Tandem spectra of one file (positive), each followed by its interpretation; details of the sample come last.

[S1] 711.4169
303.1800 5 C15H27O6+
259.1534 11 C13H23O5+
242.1401 4
229.1434 15 C12H21O4+
215.1283 100 C11H19O4+
201.1124 15 C10H17O4+
197.1171 5 C11H17O3+
125.0964 5 C8H13O+
Identity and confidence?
Best ion formula, uncertain: C34H63O15+. Another ion of the same compound would help confirm this. Elutes at 532 s.

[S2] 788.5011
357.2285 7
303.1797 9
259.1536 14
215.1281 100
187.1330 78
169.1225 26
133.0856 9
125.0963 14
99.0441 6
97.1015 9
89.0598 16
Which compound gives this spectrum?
Fragments with one fitting formula: 169.1225 C10H17O2+, 133.0856 C6H13O3+, 125.0963 C8H13O+, 99.0441 C5H7O2+, 97.1015 C7H13+, 89.0598 C4H9O2+. Elutes at 512 s.

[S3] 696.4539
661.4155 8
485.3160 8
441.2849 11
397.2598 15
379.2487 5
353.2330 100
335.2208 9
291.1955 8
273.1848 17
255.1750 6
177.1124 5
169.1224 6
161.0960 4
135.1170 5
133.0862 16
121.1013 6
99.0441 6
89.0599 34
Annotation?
Fragments with one fitting formula: 169.1224 C10H17O2+, 133.0862 C6H13O3+, 121.1013 C9H13+, 99.0441 C5H7O2+, 89.0599 C4H9O2+. Elutes at 554 s.

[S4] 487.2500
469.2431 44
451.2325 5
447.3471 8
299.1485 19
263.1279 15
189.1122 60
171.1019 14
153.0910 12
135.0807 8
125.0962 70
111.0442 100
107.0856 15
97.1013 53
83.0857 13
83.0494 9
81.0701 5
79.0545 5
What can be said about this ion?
Ranked ion formulas (unconfirmed): C22H40NaO10+ 0.56. Top candidate: [M+Na]+ of C22H40O10. Assuming C22H40NaO10+: peaks explained: 299.1485 C15H23O6+, 263.1279 C15H19O4+, 189.1122 C9H17O4+, 171.1019 C9H15O3+, 153.0910 C9H13O2+, 135.0807 C9H11O+, 125.0962 C8H13O+, 111.0442 C6H7O2+, 107.0856 C8H11+, 97.1013 C7H13+, 83.0857 C6H11+, 83.0494 C5H7O+, 81.0701 C6H9+, 79.0545 C6H7+. Elutes at 541 s.

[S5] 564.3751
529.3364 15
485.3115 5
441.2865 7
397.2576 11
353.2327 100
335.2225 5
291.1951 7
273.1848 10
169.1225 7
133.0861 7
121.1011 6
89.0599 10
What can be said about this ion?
Fragments with one fitting formula: 169.1225 C10H17O2+, 133.0861 C6H13O3+, 121.1011 C9H13+, 89.0599 C4H9O2+. Elutes at 551 s.

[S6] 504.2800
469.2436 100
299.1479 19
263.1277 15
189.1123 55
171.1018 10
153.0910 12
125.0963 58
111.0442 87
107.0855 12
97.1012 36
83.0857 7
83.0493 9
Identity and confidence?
Neutral losses: H2O + NH3 to 469.2436. Ranked ion formulas (unconfirmed): C24H42NO10+ 0.84. Top candidate: [M+NH4]+ of C24H38O10. Assuming C24H42NO10+: peaks explained: 469.2436 C24H37O9+, 263.1277 C15H19O4+, 189.1123 C9H17O4+, 171.1018 C9H15O3+, 153.0910 C9H13O2+, 125.0963 C8H13O+, 111.0442 C6H7O2+, 107.0855 C8H11+, 97.1012 C7H13+, 83.0857 C6H11+, 83.0493 C5H7O+. Elutes at 542 s.

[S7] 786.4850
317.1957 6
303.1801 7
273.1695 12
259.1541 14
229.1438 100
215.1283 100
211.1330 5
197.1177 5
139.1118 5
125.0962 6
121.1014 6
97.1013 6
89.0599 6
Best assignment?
Fragments with one fitting formula: 139.1118 C9H15O+, 125.0962 C8H13O+, 121.1014 C9H13+, 97.1013 C7H13+, 89.0599 C4H9O2+. Elutes at 554 s.

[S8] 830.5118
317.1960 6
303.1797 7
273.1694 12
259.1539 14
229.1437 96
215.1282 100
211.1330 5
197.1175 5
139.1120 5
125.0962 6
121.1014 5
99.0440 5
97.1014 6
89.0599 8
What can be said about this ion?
Fragments with one fitting formula: 125.0962 C8H13O+, 97.1014 C7H13+, 89.0599 C4H9O2+. Elutes at 554 s.

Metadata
Source given for the study: environmental samples
Acquired on: Q Exactive
Sample: material: seawater dissolved organic matter; extract: PPL solid-phase extraction, methanol elution; method: C18 reverse phase, positive ESI, Q Exactive
Title: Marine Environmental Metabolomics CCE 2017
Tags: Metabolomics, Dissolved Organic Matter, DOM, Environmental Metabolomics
